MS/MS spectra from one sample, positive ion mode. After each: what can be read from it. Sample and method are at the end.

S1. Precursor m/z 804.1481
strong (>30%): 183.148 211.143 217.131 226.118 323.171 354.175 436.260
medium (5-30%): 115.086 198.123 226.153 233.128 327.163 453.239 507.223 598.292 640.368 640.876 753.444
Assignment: By mass alone: 115.086 C5H11N2O+. No formula scored well. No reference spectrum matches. It comes off at 307 s.

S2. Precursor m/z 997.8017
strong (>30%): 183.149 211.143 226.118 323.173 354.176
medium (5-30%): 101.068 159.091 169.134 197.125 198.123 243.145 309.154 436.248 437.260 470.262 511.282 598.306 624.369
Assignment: By mass alone: 169.134 C9H17N2O+. No formula scored well. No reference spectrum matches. It comes off at 308 s.

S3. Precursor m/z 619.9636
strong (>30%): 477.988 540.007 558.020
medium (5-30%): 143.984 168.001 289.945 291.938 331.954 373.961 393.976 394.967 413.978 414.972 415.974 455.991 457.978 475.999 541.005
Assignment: Reads as inorganic or metal-containing ion. It comes off at 656 s.

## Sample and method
Organism: Homo sapiens
MS platform: maXis
Study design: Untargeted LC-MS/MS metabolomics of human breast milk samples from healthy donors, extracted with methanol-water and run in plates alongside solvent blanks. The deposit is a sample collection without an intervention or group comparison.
Clinical group: healthy
Extract: methanol-water (4:1)
Material: breast milk
Method: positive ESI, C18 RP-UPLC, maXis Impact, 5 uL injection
Keywords: breast milk, GNPS, SEED CMI
Accession: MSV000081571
